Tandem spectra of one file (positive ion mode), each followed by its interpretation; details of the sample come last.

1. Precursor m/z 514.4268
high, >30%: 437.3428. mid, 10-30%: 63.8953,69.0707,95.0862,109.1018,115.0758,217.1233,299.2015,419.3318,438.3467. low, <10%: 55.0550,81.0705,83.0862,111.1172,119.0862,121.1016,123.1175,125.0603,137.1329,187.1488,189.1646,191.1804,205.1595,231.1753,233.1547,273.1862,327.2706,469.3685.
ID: Low-mass fragments fit 137.1329 C10H17+, 125.0603 C7H9O2+, 123.1175 C9H15+, 119.0862 C9H11+, 115.0758 C6H11O2+, 111.1172 C8H15+, 109.1018 C8H13+, 81.0705 C6H9+. tR 8.5 min.

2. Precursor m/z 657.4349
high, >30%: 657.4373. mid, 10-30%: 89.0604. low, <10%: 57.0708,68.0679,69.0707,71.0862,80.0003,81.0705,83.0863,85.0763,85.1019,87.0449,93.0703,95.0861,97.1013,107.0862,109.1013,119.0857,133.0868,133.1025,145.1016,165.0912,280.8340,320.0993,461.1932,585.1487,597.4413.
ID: Low-mass fragments fit 145.1016 C11H13+, 119.0857 C9H11+, 109.1013 C8H13+, 107.0862 C8H11+, 97.1013 C7H13+, 95.0861 C7H11+, 93.0703 C7H9+, 85.0763 C4H9N2+, 81.0705 C6H9+, 71.0862 C5H11+. tR 8.5 min.

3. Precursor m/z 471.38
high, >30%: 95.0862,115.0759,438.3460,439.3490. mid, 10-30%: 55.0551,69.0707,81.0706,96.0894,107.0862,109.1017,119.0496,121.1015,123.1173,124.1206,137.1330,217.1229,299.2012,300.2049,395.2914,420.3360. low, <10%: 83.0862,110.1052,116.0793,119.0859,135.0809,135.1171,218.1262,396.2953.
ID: Low-mass fragments fit 137.1330 C10H17+, 135.0809 C9H11O+, 123.1173 C9H15+, 119.0859 C9H11+, 115.0759 C6H11O2+, 109.1017 C8H13+, 107.0862 C8H11+, 95.0862 C7H11+. tR 8.6 min.

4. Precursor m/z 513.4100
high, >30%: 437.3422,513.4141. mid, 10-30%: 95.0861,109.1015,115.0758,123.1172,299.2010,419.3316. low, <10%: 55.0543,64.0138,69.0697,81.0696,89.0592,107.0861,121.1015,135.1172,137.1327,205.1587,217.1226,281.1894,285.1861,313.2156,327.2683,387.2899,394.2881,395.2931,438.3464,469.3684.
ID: Low-mass fragments fit 123.1172 C9H15+, 115.0758 C6H11O2+, 109.1015 C8H13+, 95.0861 C7H11+, 81.0696 C6H9+, 69.0697 C5H9+. tR 8.6 min.

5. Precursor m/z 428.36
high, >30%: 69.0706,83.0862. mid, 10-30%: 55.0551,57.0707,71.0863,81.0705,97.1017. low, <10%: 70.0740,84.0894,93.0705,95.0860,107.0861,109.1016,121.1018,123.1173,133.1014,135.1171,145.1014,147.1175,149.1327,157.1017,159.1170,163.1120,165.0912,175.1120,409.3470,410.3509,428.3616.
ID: Tentative composition C29H47O2+. What was isolated is the M+1 isotope of that ion. tR 8.6 min.

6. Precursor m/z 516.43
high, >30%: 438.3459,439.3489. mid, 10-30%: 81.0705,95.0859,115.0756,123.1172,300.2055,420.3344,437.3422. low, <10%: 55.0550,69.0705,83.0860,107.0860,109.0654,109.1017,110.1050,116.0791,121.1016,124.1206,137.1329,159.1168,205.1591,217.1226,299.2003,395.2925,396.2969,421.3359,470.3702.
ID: Low-mass fragments fit 123.1172 C9H15+, 115.0756 C6H11O2+, 109.1017 C8H13+, 109.0654 C7H9O+, 107.0860 C8H11+, 95.0859 C7H11+, 81.0705 C6H9+, 69.0705 C5H9+. tR 8.6 min.

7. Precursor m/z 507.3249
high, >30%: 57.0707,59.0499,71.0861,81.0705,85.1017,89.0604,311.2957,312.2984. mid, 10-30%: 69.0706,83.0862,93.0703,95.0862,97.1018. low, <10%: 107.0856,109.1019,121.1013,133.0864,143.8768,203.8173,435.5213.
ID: Low-mass fragments fit 107.0856 C8H11+, 97.1018 C7H13+, 95.0862 C7H11+, 93.0703 C7H9+, 89.0604 C4H9O2+, 85.1017 C6H13+, 83.0862 C6H11+, 81.0705 C6H9+, 71.0861 C5H11+. tR 8.6 min.

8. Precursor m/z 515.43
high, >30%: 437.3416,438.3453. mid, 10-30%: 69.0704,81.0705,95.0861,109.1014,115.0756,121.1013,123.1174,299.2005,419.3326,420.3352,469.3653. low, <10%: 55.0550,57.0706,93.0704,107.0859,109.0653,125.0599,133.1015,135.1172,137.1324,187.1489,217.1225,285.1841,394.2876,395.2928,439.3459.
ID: Low-mass fragments fit 123.1174 C9H15+, 115.0756 C6H11O2+, 109.1014 C8H13+, 109.0653 C7H9O+, 107.0859 C8H11+, 95.0861 C7H11+, 81.0705 C6H9+, 69.0704 C5H9+. tR 8.6 min.

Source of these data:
Organism or sample type: Euphorbiaceae
Mass spectrometer: Q-Exactive Plus
Preparation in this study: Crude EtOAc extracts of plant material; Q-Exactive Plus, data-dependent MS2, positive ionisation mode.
Setting: New Caledonia
Extract: ethyl acetate
Material: plant crude extract
Method: Q-Exactive Plus, ddMS2, positive mode
Dataset: New Caledonian Euphorbiaceae part1
